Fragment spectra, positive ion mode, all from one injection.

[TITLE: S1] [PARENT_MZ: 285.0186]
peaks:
156.009 : 100.0;
285.016 : 41.7;
108.042 : 23.5 (C4H4N4+•);
157.011 : 14.6;
92.048 : 10.4;
130.016 : 5.3 (C4H5ClN3+);
110.055 : 4.8;
93.051 : 3.6;
131.059 : 2.5;
152.055 : 2.2;
177.052 : 2.1;
159.096 : 2.1;
178.068 : 2.0;
120.052 : 1.9
-> Likely Sulfachloropyridazine, Nc1ccc(S(=O)(=O)Nc2ccc(Cl)nn2)cc1 or a close isomer (C10H9ClN4O2S, [M+H]+). Likely class: Benzene and substituted derivatives. This scan alone may not settle the call. Retention 168 s.
Structure candidates for C10H9ClN4O2S [M+H]+, most likely first: Sulfaclozine, Nc1ccc(S(=O)(=O)Nc2cncc(Cl)n2)cc1, p=30%; Sulfachloropyridazine, Nc1ccc(S(=O)(=O)Nc2ccc(Cl)nn2)cc1, p=21%; sulfachlorpyrazine, Nc1ccc(S(=O)(=O)Nc2cnc(Cl)cn2)cc1, p=3%; none of these, p=46%

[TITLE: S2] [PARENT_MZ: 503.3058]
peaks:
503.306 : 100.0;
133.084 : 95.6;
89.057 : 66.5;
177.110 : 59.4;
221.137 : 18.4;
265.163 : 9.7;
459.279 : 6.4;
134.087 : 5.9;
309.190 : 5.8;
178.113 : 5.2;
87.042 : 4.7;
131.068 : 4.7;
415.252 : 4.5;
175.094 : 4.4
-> Composition C22H47O12+; not identified further. This scan alone may not settle the call. Some main peaks are unassigned, so the spectrum may be mixed. Retention 168 s.

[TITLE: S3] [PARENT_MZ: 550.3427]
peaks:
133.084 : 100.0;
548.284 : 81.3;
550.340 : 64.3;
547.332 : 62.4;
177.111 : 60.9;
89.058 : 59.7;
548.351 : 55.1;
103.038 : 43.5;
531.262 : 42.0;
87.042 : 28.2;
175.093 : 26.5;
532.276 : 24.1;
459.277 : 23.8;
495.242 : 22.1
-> Best ion formula, uncertain: C23H52NO13+. This scan alone may not settle the call. Some main peaks are unassigned, so the spectrum may be mixed. Retention 171 s.

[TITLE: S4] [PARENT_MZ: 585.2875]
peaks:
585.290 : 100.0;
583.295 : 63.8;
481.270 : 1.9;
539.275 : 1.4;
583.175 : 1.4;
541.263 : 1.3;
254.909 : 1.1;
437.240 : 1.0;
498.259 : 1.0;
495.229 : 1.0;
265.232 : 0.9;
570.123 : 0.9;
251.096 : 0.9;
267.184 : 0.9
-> Best ion formula, uncertain: C24H50KO13+. This scan alone may not settle the call. Retention 172 s.

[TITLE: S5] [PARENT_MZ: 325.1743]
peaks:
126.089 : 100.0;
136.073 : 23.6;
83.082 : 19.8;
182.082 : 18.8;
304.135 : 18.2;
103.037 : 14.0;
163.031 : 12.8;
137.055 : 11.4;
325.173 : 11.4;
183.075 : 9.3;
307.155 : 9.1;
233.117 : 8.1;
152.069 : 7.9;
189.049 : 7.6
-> Best ion formula, uncertain: C16H25N2O5+. This scan alone may not settle the call. Some main peaks are unassigned, so the spectrum may be mixed. Retention 172 s.

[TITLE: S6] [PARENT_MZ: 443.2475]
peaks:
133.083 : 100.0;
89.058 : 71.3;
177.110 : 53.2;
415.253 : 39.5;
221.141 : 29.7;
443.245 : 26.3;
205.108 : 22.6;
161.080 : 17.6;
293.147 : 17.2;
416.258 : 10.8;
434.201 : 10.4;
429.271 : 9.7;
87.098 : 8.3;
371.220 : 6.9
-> Best ion formula, uncertain: C19H39O11+. This scan alone may not settle the call. Some main peaks are unassigned, so the spectrum may be mixed. Retention 173 s.

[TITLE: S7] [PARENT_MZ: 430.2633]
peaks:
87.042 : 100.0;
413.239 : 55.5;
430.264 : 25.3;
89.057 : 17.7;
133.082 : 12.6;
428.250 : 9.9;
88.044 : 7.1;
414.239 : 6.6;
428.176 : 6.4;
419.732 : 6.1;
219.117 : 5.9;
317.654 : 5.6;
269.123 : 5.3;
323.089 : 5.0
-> Best ion formula, uncertain: C18H40NO10+. This ion alone may not settle the call. Some main peaks are unassigned, so the spectrum may be mixed. Retention 174 s.

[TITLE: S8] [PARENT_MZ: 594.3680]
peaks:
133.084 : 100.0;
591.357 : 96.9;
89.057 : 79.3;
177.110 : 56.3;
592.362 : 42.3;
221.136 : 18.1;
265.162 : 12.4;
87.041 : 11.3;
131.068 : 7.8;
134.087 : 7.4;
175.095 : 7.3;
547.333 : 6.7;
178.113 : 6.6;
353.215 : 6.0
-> Best ion formula, uncertain: C25H56NO14+. This scan alone may not settle the call. Some main peaks are unassigned, so the spectrum may be mixed. Retention 176 s.

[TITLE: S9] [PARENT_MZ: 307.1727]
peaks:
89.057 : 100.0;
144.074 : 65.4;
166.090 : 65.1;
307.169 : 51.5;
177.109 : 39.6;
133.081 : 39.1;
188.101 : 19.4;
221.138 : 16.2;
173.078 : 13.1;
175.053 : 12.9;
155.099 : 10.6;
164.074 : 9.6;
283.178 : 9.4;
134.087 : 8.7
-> Unknown. Retention 177 s.

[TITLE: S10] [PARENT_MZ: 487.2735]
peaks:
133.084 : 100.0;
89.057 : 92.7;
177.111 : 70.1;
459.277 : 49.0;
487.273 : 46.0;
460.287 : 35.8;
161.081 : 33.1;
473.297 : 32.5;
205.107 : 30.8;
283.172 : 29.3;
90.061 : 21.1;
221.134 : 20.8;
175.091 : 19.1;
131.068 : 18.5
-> Composition C21H43O12+; not identified further. This scan alone may not settle the call. Some main peaks are unassigned, so the spectrum may be mixed. Retention 180 s.

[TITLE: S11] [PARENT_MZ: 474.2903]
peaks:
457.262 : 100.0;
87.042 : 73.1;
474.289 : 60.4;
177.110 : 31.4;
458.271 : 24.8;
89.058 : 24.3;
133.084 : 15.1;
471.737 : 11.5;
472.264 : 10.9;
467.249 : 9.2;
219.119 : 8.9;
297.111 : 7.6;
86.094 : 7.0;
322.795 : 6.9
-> Best ion formula, uncertain: C20H44NO11+. This ion alone may not settle the call. Retention 180 s.

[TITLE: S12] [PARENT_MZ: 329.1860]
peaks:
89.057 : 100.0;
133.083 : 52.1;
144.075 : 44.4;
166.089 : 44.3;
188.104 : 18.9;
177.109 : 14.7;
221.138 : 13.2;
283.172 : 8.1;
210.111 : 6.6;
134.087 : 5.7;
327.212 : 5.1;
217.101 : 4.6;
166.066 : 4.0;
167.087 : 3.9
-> Best ion formula, uncertain: C19H25N2O3+. This scan alone may not settle the call. Some main peaks are unassigned, so the spectrum may be mixed. Retention 183 s.

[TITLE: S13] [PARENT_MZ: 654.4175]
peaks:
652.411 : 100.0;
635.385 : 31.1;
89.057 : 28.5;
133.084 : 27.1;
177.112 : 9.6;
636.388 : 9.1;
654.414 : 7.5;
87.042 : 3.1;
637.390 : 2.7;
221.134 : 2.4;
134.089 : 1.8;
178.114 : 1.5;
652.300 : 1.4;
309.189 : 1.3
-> Tentatively HO-PEG14-OH, OCCOCCOCCOCCOCCOCCOCCOCCOCCOCCOCCOCCOCCOCCO (C28H58O15, [M+NH4]+). What was isolated is the M+2 isotope of that ion. Retention 184 s.

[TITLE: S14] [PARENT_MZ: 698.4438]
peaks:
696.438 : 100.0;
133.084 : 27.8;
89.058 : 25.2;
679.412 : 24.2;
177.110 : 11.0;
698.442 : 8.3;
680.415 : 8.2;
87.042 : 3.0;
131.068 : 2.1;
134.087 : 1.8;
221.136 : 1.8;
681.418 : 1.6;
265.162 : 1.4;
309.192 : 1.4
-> [M+NH4]+ of C30H62O16, probably HO-PEG15-OH, OCCOCCOCCOCCOCCOCCOCCOCCOCCOCCOCCOCCOCCOCCOCCO. What was isolated is the M+2 isotope of that ion. Retention 185 s.

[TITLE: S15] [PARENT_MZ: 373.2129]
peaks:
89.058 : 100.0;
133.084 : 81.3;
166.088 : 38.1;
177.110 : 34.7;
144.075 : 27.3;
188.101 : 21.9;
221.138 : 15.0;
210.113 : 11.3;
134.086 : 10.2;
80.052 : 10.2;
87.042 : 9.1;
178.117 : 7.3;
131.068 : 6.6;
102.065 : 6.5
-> Reads as magnesium adduct ion (MgC11H33N4O8+). Retention 190 s.

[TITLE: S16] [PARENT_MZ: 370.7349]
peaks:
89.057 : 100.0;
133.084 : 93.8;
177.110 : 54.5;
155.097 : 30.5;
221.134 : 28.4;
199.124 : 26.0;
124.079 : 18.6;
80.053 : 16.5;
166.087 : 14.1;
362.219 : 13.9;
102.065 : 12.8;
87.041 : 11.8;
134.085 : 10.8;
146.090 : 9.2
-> Small ions: 166.087 C9H12NO2+, 102.065 C3H8N3O+. Retention 190 s.

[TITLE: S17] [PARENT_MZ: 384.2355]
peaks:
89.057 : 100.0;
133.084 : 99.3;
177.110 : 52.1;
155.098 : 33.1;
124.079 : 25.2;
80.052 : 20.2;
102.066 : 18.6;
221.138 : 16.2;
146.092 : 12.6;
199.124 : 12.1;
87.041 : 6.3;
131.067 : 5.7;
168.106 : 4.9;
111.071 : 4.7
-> Best ion formula, uncertain: C20H34NO6+. This scan alone may not settle the call. Some main peaks are unassigned, so the spectrum may be mixed. Retention 192 s.

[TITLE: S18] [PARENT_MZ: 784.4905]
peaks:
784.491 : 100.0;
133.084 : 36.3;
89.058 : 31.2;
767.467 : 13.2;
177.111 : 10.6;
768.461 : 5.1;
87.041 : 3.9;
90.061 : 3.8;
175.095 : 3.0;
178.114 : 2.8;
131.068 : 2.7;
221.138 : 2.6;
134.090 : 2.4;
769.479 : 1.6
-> Best ion formula, uncertain: C34H74NO18+. This scan alone may not settle the call. Retention 192 s.

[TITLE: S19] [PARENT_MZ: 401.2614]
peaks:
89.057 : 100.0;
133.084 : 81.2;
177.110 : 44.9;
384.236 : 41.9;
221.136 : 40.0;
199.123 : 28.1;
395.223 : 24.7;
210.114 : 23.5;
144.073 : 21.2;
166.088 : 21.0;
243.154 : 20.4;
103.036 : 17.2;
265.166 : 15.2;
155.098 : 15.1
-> Neutral losses: NH3 to 384.236. Retention 193 s.

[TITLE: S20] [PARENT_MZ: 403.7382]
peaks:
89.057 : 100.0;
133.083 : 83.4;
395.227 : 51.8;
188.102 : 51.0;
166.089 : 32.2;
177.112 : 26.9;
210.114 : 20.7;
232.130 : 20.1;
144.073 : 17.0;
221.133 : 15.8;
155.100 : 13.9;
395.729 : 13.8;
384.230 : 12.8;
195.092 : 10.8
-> Not annotated. Retention 194 s.

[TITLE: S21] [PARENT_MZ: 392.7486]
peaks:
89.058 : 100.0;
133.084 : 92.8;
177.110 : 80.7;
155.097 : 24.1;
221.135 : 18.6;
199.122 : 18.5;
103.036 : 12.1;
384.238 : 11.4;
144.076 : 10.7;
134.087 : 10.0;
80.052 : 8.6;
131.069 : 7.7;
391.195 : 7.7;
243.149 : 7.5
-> Small ions: 144.076 C5H10N3O2+. Retention 194 s.

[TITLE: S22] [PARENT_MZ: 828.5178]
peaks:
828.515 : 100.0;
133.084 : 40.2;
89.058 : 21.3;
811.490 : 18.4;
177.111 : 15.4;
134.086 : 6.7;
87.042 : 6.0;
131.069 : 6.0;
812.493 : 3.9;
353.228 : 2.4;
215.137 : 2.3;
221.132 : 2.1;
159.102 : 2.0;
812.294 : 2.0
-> Best ion formula, uncertain: C36H78NO19+. This scan alone may not settle the call. Retention 195 s.

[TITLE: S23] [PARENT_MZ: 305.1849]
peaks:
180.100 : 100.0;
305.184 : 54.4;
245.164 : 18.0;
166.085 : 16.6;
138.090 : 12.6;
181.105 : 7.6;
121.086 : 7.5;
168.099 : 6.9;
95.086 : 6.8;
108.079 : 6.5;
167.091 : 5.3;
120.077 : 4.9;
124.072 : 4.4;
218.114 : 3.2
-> Best ion formula, uncertain: C17H25N2O3+. This scan alone may not settle the call. Some main peaks are unassigned, so the spectrum may be mixed. Retention 196 s.

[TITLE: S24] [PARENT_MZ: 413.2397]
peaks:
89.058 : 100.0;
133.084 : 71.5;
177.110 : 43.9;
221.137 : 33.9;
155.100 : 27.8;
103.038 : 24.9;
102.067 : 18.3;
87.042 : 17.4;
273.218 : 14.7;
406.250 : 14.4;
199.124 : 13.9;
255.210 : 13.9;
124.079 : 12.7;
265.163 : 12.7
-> Best ion formula, uncertain: C18H37O10+. This scan alone may not settle the call. Some main peaks are unassigned, so the spectrum may be mixed. Retention 197 s.

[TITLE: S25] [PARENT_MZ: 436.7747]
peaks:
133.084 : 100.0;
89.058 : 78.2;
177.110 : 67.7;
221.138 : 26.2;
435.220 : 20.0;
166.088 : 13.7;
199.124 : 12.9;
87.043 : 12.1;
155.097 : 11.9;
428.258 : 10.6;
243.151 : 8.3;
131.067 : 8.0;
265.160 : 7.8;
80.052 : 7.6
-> Small ions: 87.043 C4H7O2+. Retention 199 s.

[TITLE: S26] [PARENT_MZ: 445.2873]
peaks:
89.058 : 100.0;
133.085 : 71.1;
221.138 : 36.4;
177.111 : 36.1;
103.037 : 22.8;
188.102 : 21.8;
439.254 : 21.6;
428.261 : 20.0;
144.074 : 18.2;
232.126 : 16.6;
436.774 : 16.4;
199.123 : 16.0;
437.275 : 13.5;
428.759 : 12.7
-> Neutral losses: NH3 to 428.261. Retention 199 s.

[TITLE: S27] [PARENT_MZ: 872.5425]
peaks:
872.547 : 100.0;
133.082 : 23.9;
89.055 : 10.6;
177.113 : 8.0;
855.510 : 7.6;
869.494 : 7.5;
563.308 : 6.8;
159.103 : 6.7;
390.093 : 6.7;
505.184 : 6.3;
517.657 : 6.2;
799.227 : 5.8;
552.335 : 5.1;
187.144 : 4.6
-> Best ion formula, uncertain: C38H82NO20+. This scan alone may not settle the call. Retention 199 s.

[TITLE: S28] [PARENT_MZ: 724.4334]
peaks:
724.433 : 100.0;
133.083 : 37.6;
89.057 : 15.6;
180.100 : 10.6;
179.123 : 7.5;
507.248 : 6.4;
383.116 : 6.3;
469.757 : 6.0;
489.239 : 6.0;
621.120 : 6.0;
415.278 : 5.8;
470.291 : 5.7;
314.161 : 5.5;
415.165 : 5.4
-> Best ion formula, uncertain: C31H66NO17+. This scan alone may not settle the call. Retention 200 s.

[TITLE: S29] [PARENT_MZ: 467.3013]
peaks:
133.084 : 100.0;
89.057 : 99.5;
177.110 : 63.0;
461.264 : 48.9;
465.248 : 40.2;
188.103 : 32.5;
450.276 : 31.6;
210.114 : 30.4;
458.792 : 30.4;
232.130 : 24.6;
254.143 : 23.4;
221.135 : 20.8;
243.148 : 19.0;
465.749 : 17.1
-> Best ion formula, uncertain: C26H43O7+. This scan alone may not settle the call. Some main peaks are unassigned, so the spectrum may be mixed. Retention 201 s.

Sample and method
Sample origin: Homo sapiens
MS platform: maXis
Preparation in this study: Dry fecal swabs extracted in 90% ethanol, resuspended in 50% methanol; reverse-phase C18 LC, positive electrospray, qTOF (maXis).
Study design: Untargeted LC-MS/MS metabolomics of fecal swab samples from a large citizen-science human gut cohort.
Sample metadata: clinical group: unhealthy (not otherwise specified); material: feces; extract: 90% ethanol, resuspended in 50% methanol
Data set: AmericanGut3K dataset
